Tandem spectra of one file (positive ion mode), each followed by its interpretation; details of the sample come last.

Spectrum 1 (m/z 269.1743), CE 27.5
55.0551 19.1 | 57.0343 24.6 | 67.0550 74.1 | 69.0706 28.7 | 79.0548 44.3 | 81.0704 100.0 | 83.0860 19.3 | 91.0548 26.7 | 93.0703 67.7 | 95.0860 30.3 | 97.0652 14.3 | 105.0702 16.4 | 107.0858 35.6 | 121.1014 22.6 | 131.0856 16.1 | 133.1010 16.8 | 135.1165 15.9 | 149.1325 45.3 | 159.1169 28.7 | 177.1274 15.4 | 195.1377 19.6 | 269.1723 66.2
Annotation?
Small ions: 149.1325 C11H17+, 93.0703 C7H9+, 81.0704 C6H9+.

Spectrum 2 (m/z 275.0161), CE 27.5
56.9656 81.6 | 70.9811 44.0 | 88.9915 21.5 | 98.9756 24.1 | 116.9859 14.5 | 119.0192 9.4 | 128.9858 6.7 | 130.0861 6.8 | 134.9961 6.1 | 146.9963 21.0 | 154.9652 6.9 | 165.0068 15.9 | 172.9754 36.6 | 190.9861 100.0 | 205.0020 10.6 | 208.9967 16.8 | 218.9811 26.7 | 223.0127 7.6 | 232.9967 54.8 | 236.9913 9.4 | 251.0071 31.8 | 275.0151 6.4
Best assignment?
Likely calcium adduct ion: CaC5H12N2O7Na+.

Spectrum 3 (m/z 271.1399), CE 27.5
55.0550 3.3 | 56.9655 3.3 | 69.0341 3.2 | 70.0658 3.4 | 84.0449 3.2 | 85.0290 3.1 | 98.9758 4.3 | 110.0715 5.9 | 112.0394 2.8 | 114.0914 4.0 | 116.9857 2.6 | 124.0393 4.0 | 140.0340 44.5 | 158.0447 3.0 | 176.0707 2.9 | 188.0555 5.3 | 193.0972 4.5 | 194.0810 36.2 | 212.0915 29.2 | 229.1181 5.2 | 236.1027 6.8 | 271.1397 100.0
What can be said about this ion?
Assigned ions: 236.1027 C11H14N3O3+, 212.0915 C10H14NO4+, 194.0810 C10H12NO3+, 140.0340 C6H6NO3+. Ion C11H19N4O4+, likely [M+H]+ of C11H18N4O4; structure open.

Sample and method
Study organism: Ziziphus jujuba
Instrument: Q Exactive
Dataset: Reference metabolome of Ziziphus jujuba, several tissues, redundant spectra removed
